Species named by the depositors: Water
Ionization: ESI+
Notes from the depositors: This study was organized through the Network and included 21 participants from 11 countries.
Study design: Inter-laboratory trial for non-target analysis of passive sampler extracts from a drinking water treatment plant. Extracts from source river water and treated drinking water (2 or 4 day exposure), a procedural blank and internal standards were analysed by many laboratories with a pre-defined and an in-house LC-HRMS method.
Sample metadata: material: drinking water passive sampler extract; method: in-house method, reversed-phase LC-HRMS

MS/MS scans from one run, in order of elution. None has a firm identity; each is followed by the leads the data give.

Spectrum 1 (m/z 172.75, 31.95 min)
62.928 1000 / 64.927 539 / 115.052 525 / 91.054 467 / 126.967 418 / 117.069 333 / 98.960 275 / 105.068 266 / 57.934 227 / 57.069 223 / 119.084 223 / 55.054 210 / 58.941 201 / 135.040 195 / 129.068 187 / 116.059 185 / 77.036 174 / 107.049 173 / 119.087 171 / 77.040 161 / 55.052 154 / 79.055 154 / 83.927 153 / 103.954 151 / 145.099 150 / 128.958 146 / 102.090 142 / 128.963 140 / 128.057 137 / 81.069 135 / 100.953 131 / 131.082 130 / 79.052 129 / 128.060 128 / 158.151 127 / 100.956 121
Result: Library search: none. No confident formula.

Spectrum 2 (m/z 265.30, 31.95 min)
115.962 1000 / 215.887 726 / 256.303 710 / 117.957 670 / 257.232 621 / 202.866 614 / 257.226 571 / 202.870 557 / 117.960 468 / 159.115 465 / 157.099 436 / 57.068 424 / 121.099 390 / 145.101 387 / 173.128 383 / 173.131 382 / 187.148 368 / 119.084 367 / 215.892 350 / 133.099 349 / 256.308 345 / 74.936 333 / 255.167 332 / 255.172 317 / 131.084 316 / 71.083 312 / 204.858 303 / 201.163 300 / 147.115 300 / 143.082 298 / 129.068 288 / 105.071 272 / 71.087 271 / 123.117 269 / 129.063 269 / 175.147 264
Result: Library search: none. No confident formula.

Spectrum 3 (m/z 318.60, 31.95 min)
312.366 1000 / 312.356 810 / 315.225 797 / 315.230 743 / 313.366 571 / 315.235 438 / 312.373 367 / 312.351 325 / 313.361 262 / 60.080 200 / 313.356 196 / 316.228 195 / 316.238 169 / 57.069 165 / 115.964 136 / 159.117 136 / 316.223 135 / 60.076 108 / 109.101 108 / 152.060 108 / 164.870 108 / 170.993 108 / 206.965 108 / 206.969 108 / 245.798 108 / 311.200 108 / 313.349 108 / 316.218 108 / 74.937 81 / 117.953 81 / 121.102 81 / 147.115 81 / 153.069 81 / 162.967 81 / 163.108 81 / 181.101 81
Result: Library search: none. No confident formula.

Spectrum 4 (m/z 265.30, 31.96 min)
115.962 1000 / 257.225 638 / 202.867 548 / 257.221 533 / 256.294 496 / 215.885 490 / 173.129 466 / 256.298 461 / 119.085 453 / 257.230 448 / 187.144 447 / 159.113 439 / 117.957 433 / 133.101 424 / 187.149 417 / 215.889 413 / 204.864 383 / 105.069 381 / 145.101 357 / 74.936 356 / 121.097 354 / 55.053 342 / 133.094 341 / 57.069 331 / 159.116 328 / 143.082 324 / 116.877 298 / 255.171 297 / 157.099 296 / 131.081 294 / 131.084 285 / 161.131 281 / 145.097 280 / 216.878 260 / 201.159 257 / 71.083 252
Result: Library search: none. No confident formula.

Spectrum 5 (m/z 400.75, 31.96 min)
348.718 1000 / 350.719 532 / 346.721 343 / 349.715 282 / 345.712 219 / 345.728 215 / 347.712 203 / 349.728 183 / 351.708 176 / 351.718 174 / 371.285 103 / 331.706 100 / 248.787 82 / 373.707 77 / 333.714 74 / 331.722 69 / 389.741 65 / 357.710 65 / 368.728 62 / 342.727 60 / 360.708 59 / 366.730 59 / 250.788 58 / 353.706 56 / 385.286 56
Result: Reads as inorganic or metal-containing ion. Confidence 0.80.

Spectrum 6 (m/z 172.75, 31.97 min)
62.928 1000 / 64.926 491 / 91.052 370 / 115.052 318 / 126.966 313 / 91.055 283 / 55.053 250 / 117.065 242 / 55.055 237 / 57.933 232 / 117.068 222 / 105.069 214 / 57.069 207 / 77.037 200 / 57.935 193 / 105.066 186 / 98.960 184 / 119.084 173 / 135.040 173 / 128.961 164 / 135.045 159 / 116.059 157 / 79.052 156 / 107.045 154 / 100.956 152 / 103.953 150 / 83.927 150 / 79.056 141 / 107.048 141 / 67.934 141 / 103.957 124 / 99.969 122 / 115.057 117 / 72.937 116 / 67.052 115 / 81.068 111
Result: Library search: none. No confident formula.

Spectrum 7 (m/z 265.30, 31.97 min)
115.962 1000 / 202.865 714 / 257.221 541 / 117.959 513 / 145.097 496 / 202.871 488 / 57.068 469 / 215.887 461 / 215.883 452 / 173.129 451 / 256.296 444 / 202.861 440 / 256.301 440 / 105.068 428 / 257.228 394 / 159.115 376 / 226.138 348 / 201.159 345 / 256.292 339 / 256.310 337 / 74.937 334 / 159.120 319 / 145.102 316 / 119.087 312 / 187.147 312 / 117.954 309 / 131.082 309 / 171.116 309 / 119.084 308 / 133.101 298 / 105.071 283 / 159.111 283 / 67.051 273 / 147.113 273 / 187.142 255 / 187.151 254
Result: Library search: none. No confident formula.

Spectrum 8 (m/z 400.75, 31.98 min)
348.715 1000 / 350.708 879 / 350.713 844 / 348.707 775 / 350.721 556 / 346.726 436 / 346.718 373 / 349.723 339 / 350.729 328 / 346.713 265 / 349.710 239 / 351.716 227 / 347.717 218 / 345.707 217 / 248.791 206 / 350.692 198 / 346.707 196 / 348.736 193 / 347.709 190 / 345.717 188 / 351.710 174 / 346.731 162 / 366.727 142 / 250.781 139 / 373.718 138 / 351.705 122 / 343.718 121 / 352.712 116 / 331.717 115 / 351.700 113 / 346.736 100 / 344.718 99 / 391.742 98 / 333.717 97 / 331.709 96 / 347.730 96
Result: Reads as inorganic or metal-containing ion. Confidence 0.80.

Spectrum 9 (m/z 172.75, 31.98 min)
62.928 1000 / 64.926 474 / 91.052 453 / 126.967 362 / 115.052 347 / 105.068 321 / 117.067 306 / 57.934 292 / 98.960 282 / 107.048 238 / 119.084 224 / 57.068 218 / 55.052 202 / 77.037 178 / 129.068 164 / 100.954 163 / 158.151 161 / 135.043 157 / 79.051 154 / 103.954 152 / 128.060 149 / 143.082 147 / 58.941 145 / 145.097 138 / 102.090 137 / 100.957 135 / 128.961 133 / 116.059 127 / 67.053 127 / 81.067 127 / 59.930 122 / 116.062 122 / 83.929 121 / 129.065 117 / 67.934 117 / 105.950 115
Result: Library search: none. No confident formula.

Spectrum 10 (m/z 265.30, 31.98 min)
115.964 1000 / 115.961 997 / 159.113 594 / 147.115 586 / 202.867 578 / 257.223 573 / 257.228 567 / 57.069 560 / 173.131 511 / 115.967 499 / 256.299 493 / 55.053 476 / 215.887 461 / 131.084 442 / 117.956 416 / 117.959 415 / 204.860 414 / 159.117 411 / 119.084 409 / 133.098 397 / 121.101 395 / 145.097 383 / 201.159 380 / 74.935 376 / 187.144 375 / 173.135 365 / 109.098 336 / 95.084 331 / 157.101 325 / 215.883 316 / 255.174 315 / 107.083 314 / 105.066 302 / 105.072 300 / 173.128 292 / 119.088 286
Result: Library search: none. No confident formula.

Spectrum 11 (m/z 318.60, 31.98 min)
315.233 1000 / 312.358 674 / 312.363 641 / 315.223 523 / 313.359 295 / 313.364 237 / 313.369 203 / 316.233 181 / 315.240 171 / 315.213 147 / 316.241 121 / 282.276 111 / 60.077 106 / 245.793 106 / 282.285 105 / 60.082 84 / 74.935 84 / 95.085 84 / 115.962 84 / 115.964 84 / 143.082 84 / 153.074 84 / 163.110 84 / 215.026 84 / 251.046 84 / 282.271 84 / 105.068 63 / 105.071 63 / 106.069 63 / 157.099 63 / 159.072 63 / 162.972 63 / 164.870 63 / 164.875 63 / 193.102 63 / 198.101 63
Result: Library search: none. No confident formula. Fragments with one fitting formula: 95.085 C7H11+.

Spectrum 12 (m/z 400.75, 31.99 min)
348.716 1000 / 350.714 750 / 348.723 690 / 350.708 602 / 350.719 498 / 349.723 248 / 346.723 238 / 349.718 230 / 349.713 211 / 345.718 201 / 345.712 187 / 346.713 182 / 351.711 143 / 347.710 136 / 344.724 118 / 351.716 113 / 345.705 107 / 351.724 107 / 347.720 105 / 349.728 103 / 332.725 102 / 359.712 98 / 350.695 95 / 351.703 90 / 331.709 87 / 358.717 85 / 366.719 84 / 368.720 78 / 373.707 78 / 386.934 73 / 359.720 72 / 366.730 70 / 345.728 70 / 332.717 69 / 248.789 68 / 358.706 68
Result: Reads as inorganic or metal-containing ion. Confidence 0.80.

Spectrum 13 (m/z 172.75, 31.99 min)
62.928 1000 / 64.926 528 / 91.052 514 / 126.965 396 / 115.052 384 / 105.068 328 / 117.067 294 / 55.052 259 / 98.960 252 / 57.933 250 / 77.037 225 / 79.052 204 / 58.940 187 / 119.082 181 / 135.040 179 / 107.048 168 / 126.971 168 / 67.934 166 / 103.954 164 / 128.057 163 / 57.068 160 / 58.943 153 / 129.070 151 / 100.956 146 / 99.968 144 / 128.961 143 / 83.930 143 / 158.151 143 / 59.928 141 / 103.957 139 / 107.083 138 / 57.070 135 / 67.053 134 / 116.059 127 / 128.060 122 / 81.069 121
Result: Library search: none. No confident formula.

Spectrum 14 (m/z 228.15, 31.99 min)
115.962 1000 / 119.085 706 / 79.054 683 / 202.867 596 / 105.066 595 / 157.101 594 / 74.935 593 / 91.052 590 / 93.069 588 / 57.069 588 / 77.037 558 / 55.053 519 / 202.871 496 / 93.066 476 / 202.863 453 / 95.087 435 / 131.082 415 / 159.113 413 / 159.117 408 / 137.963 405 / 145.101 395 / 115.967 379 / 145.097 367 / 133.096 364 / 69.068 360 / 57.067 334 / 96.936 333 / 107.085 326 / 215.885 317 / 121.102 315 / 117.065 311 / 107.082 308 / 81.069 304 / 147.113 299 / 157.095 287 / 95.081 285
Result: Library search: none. No confident formula. Fragments with one fitting formula: 159.117 C12H15+, 119.085 C9H11+, 107.082 C3H11N2O2+.

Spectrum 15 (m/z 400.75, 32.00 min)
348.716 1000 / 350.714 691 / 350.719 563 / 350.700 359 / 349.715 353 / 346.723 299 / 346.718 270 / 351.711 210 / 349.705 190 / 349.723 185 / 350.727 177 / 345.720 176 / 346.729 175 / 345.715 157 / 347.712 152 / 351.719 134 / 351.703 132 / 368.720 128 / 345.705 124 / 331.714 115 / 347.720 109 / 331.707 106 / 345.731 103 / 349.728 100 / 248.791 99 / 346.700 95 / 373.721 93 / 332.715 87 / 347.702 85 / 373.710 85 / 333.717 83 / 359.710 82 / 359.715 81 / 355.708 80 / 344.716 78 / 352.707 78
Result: Reads as inorganic or metal-containing ion. Confidence 0.80.

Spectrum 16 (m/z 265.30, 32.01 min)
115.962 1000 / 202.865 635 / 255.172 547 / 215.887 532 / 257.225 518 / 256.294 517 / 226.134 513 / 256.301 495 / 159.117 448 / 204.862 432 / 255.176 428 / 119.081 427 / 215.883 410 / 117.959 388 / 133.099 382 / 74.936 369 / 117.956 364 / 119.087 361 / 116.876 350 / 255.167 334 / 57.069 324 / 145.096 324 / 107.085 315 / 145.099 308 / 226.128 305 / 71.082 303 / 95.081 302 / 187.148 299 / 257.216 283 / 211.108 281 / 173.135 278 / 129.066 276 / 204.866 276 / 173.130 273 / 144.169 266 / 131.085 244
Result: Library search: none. No confident formula.
